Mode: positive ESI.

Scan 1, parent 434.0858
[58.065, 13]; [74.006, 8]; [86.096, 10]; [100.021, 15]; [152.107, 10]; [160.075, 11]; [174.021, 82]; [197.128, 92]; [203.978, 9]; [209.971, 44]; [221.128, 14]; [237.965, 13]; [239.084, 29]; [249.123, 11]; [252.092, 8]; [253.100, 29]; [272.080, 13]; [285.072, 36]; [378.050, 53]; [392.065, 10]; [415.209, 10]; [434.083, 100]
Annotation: By mass alone: 152.107 C9H14NO+, 86.096 C5H12N+, 58.065 C3H8N+. It comes off at 255 s.

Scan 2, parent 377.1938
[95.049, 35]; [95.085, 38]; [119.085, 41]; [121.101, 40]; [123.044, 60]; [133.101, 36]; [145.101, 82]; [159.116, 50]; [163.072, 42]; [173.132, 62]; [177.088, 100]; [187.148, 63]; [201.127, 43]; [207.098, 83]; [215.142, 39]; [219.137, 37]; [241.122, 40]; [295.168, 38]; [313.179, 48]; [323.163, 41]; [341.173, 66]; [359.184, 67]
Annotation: Ion C21H29O6+, likely [M+H]+ of C21H28O6; structure open. This scan alone may not settle the call. (p = 0.85). It comes off at 256 s.
Ranked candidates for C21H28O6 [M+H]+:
  CC1CC2=C(CC3C(C)(CCC4(O)C(C)(C)C5OC5C(=O)C34C)O2)C(=O)O1 (0.14)
  CC(=CCCC(C)C1=CCC2(C)OC3=C(CC12)C(=O)C(O)CC3O)C(=O)O (in silico) (0.03)
  none of these (0.83)
Peak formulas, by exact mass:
  95.049 C6H7O+
  95.085 C7H11+
  119.085 C9H11+
  123.044 C7H7O2+
  133.101 C10H13+
  145.101 C11H13+
  159.116 C12H15+
  173.132 C13H17+
  187.148 C14H19+
  201.127 C14H17O+
  215.142 C15H19O+
  219.137 C14H19O2+
  241.122 C16H17O2+
  295.168 C20H23O2+
  313.179 C20H25O3+
  323.163 C21H23O3+
  341.173 C21H25O4+
  359.184 C21H27O5+

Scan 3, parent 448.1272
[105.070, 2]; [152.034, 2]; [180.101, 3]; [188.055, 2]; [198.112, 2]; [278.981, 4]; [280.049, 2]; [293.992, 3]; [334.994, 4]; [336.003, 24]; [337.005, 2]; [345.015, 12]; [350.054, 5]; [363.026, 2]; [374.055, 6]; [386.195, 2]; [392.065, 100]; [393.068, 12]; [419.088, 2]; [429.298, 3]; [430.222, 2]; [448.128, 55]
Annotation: Likely metal adduct ion. (p = 0.50). It comes off at 256 s.

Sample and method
Organism or sample type: Alternaria
Mass spectrometer: Q Exactive
Preparation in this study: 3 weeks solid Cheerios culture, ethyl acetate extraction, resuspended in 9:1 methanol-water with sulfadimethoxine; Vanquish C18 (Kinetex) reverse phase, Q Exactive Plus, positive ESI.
Material: fungal culture extract
Method: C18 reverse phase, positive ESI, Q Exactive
Time: 3 weeks
Extract: ethyl acetate
Title: Chemical and Genetic Fungal Diversity
